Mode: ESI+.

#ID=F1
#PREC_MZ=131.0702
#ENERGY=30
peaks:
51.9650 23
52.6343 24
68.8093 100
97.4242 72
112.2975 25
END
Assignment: Best ion formula, uncertain: C6H11O3+. This scan alone may not settle the call. Some main peaks are unassigned, so the spectrum may be mixed. Elutes at 8.2 min.

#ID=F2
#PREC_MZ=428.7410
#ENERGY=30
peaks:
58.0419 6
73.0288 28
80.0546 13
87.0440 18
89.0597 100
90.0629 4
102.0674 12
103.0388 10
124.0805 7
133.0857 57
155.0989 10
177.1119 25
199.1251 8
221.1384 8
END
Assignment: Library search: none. No formula scored well. Low-mass fragments fit 103.0388 C4H7O3+, 89.0597 C4H9O2+, 87.0440 C4H7O2+, 73.0288 C3H5O2+. Possible markers: 89.0597 (polyethylene glycol unit). The spectrum may be mixed. Elutes at 8.2 min.

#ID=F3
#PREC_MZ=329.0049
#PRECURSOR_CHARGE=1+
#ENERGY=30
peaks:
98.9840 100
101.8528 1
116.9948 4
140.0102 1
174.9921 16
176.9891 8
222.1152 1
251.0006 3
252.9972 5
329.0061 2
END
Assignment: Best ion formula, uncertain: C9H19Cl3O4P+. The selected precursor is its M+2 isotope peak. (p = 0.78). Elutes at 8.2 min.

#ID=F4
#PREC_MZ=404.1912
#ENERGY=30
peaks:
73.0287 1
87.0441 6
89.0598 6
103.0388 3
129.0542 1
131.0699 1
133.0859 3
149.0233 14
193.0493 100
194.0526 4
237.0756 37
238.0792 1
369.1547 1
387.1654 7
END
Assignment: Tentatively O=C(OCCOCCO)c1ccccc1C(=O)OCCOCCOCCO or a related isomer (C18H26O9, [M+NH4]+). (p = 0.51). Elutes at 8.3 min.
Structure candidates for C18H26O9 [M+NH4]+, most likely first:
- O=C(OCCOCCO)c1ccccc1C(=O)OCCOCCOCCO (24%)
- O=C(OCCOCCO)c1ccc(C(=O)OCCOCCOCCO)cc1 (in silico) (3%)
- other (73%)
Assigned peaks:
- 87.0441 C4H7O2+
- 89.0598 C4H9O2+
- 149.0233 C8H5O3+
- 193.0493 C10H9O4+
- 387.1654 C18H27O9+ loss of NH3

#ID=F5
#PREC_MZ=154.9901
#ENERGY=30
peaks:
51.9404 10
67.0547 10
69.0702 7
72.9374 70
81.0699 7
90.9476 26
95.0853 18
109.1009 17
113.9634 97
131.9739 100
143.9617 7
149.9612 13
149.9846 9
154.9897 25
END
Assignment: Reads as inorganic or metal-containing ion. (p = 0.80). Elutes at 8.3 min.

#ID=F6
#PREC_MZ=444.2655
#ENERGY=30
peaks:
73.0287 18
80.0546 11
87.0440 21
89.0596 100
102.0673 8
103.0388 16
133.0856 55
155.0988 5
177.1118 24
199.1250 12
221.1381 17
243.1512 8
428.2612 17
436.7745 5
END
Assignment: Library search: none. No formula scored well. Low-mass fragments fit 103.0388 C4H7O3+, 89.0596 C4H9O2+, 87.0440 C4H7O2+, 73.0287 C3H5O2+. Possible markers: 89.0596 (polyethylene glycol unit). The spectrum may be mixed. Elutes at 8.3 min.

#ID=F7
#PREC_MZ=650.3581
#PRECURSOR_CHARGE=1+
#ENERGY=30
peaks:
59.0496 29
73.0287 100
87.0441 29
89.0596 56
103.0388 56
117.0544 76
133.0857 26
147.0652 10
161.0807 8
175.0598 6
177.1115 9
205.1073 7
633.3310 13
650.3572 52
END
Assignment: C27H56NO16+; most likely C27H52O16 as [M+NH4]+. No structure assigned. (p = 0.87). Elutes at 8.3 min.
Structure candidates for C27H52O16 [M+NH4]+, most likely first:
- COC(=O)COCCOCCOCCOCCOCCOCCOCCOCCOCCOCCOCCOCC(=O)O (15%)
- O=COCCOCCOCCOCCOCCOCCOCCOCCOCCOCCOCCOCCOCC(=O)O (in silico) (12%)
- other (73%)
Assigned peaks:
- 59.0496 C3H7O+
- 73.0287 C3H5O2+
- 87.0441 C4H7O2+
- 89.0596 C4H9O2+
- 103.0388 C4H7O3+
- 117.0544 C5H9O3+
- 147.0652 C6H11O4+
- 161.0807 C7H13O4+
- 175.0598 C7H11O5+
- 177.1115 C8H17O4+
- 205.1073 C9H17O5+
- 633.3310 C27H53O16+ loss of NH3
- 650.3572 precursor

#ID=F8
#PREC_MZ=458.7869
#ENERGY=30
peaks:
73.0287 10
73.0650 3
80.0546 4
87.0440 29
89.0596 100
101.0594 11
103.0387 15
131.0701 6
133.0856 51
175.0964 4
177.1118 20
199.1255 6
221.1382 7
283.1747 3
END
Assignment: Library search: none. No formula scored well. Low-mass fragments fit 131.0701 C6H11O3+, 103.0387 C4H7O3+, 101.0594 C5H9O2+, 89.0596 C4H9O2+, 87.0440 C4H7O2+, 73.0287 C3H5O2+. Possible markers: 89.0596 (polyethylene glycol unit). The spectrum may be mixed. Elutes at 8.3 min.

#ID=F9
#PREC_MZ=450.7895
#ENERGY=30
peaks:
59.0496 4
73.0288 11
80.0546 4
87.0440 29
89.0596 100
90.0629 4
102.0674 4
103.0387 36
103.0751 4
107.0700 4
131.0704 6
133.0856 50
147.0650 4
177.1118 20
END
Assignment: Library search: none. No formula scored well. Low-mass fragments fit 131.0704 C6H11O3+, 103.0387 C4H7O3+, 89.0596 C4H9O2+, 87.0440 C4H7O2+, 73.0288 C3H5O2+. Possible markers: 89.0596 (polyethylene glycol unit). The spectrum may be mixed. Elutes at 8.3 min.

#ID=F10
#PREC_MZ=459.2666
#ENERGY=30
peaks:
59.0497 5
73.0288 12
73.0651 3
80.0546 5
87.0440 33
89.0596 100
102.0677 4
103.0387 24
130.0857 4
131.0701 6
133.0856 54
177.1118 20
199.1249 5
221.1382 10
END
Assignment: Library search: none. Formula candidates: C20H40N2NaO8+ (score 0.20, explains 85%). Low-mass fragments fit 131.0701 C6H11O3+, 103.0387 C4H7O3+, 89.0596 C4H9O2+, 87.0440 C4H7O2+, 73.0288 C3H5O2+. Possible markers: 89.0596 (polyethylene glycol unit). The spectrum may be mixed. Elutes at 8.3 min.

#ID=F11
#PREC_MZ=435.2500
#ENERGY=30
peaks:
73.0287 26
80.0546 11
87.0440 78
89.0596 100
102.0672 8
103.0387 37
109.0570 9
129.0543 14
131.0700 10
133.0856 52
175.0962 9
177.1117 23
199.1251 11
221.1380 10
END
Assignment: Reads as multiply charged ion. Another ion of the same compound would help confirm this. (p = 0.90). Elutes at 8.3 min.

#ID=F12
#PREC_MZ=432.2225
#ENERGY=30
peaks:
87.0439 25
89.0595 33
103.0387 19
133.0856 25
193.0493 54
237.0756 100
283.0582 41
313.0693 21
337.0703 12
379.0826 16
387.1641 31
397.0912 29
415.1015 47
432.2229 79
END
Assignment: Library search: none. No formula scored well. Mass differences fit C2H7N to 387.1641. Low-mass fragments fit 103.0387 C4H7O3+, 89.0595 C4H9O2+, 87.0439 C4H7O2+. Possible markers: 89.0595 (polyethylene glycol unit). Elutes at 8.3 min.

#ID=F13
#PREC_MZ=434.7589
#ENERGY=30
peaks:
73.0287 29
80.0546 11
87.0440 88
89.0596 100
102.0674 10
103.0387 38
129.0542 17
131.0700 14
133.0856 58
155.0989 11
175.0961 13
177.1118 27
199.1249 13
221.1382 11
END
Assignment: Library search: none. No formula scored well. Low-mass fragments fit 131.0700 C6H11O3+, 103.0387 C4H7O3+, 89.0596 C4H9O2+, 87.0440 C4H7O2+, 73.0287 C3H5O2+. Possible markers: 89.0596 (polyethylene glycol unit). The spectrum may be mixed. Elutes at 8.3 min.

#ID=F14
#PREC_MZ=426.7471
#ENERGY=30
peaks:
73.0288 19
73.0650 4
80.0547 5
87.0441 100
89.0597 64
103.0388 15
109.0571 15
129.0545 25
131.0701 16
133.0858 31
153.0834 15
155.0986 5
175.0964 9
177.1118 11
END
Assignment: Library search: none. No formula scored well. Low-mass fragments fit 131.0701 C6H11O3+, 129.0545 C6H9O3+, 103.0388 C4H7O3+, 89.0597 C4H9O2+, 87.0441 C4H7O2+, 73.0288 C3H5O2+. Possible markers: 89.0597 (polyethylene glycol unit). The spectrum may be mixed. Elutes at 8.3 min.

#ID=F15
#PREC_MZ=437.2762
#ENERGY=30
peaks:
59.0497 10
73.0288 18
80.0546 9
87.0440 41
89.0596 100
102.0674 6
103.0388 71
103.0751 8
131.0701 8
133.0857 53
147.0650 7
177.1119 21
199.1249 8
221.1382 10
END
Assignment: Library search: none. No formula scored well. Low-mass fragments fit 131.0701 C6H11O3+, 103.0751 C5H11O2+, 103.0388 C4H7O3+, 89.0596 C4H9O2+, 87.0440 C4H7O2+, 73.0288 C3H5O2+, 59.0497 C3H7O+. Possible markers: 89.0596 (polyethylene glycol unit). The spectrum may be mixed. Elutes at 8.3 min.

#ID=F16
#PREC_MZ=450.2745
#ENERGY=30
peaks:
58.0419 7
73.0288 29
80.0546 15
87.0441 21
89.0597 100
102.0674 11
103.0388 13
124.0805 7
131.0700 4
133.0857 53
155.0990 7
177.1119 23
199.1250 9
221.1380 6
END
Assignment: Reads as multiply charged ion. Another ion of the same compound would help confirm this. (p = 0.90). Elutes at 8.3 min.

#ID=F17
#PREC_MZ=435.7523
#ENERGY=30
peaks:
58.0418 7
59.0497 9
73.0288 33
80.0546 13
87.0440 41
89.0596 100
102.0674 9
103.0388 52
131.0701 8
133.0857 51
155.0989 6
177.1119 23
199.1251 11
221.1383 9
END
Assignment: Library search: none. No formula scored well. Low-mass fragments fit 131.0701 C6H11O3+, 103.0388 C4H7O3+, 89.0596 C4H9O2+, 87.0440 C4H7O2+, 73.0288 C3H5O2+, 59.0497 C3H7O+. Possible markers: 89.0596 (polyethylene glycol unit). The spectrum may be mixed. Elutes at 8.4 min.

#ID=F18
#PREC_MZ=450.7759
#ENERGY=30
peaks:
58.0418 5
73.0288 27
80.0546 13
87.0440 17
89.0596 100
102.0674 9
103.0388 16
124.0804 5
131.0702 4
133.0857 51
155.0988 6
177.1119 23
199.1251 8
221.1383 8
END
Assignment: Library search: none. No formula scored well. Low-mass fragments fit 103.0388 C4H7O3+, 89.0596 C4H9O2+, 87.0440 C4H7O2+, 73.0288 C3H5O2+. Possible markers: 89.0596 (polyethylene glycol unit). The spectrum may be mixed. Elutes at 8.4 min.

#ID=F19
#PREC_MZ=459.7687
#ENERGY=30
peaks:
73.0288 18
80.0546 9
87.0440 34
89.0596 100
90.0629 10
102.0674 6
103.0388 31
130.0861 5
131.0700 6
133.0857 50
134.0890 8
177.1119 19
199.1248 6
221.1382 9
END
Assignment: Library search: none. No formula scored well. Low-mass fragments fit 131.0700 C6H11O3+, 103.0388 C4H7O3+, 89.0596 C4H9O2+, 87.0440 C4H7O2+, 73.0288 C3H5O2+. Possible markers: 89.0596 (polyethylene glycol unit). The spectrum may be mixed. Elutes at 8.4 min.

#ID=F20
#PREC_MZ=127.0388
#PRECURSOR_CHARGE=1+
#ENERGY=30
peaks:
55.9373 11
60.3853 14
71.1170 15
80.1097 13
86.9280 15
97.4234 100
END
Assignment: Best ion formula, uncertain: C6H7O3+. Some main peaks are unassigned, so the spectrum may be mixed. Elutes at 8.4 min.

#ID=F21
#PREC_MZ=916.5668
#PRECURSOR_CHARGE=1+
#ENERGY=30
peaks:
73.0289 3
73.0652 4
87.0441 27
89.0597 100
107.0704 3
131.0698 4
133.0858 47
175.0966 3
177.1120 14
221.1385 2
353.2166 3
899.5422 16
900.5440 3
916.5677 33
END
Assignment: [M+NH4]+ of C40H82O21, probably OCCOCCOCCOCCOCCOCCOCCOCCOCCOCCOCCOCCOCCOCCOCCOCCOCCOCCOCCOCCO. (p = 0.76). Elutes at 8.4 min.
Structure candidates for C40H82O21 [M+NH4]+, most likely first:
- OCCOCCOCCOCCOCCOCCOCCOCCOCCOCCOCCOCCOCCOCCOCCOCCOCCOCCOCCOCCO (76%)
- other (24%)
Assigned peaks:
- 87.0441 C4H7O2+
- 89.0597 C4H9O2+ (*CCOCCO)
- 131.0698 C6H11O3+
- 177.1120 C8H17O4+ (*CCOCCOCCOCCO)
- 899.5422 C40H83O21+ loss of NH3
- 916.5677 precursor

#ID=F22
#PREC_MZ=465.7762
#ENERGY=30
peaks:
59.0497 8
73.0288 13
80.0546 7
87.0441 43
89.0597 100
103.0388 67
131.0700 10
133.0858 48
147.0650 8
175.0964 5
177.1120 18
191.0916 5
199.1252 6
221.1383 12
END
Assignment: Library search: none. No formula scored well. Low-mass fragments fit 131.0700 C6H11O3+, 103.0388 C4H7O3+, 89.0597 C4H9O2+, 87.0441 C4H7O2+, 73.0288 C3H5O2+, 59.0497 C3H7O+. Possible markers: 89.0597 (polyethylene glycol unit). The spectrum may be mixed. Elutes at 8.4 min.

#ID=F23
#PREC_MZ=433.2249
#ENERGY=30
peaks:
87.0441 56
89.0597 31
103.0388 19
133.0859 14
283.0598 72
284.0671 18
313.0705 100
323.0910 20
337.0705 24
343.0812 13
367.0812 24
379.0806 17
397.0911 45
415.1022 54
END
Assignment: Best ion formula, uncertain: C20H34NO9+. The selected precursor is its M+1 isotope peak. Elutes at 8.4 min.

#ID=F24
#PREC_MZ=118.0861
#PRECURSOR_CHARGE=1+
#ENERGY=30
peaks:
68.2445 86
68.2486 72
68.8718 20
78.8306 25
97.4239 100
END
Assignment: Best ion formula, uncertain: C5H12NO2+. This scan alone may not settle the call. Some main peaks are unassigned, so the spectrum may be mixed. Elutes at 8.4 min.

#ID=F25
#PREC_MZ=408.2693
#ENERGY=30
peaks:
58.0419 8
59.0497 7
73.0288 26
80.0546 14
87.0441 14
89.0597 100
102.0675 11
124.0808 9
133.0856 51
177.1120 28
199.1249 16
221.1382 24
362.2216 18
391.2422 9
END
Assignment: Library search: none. Formula candidates: C18H38N3O7+ (score 0.43, explains 68%). Low-mass fragments fit 89.0597 C4H9O2+, 87.0441 C4H7O2+, 73.0288 C3H5O2+, 59.0497 C3H7O+. Possible markers: 89.0597 (polyethylene glycol unit). Elutes at 8.4 min.

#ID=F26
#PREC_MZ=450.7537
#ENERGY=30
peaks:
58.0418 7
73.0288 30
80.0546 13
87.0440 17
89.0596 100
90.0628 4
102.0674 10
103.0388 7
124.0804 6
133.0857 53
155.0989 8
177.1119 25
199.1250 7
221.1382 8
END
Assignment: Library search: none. No formula scored well. Low-mass fragments fit 103.0388 C4H7O3+, 89.0596 C4H9O2+, 87.0440 C4H7O2+, 73.0288 C3H5O2+. Possible markers: 89.0596 (polyethylene glycol unit). The spectrum may be mixed. Elutes at 8.4 min.

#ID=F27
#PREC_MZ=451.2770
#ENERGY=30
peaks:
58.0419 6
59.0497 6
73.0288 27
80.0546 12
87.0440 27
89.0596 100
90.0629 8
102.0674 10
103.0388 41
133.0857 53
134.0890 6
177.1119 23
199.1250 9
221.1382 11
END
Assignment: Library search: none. No formula scored well. Low-mass fragments fit 103.0388 C4H7O3+, 89.0596 C4H9O2+, 87.0440 C4H7O2+, 73.0288 C3H5O2+, 59.0497 C3H7O+. Possible markers: 89.0596 (polyethylene glycol unit). The spectrum may be mixed. Elutes at 8.4 min.

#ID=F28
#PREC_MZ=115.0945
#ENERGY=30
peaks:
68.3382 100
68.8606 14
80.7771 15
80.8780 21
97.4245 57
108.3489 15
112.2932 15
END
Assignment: Best ion formula, uncertain: C6H12NO+. The selected precursor is its M+1 isotope peak. Elutes at 8.4 min.

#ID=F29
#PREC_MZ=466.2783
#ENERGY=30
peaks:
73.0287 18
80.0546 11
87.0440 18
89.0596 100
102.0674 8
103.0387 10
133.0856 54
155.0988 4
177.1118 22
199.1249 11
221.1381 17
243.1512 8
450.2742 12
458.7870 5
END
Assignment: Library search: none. Formula candidates: C25H40NO7+ (score 0.19, explains 72%). Low-mass fragments fit 103.0387 C4H7O3+, 89.0596 C4H9O2+, 87.0440 C4H7O2+, 73.0287 C3H5O2+. Possible markers: 89.0596 (polyethylene glycol unit). The spectrum may be mixed. Elutes at 8.4 min.

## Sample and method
Instrument: Thermo Scientific Q Exactive Plus
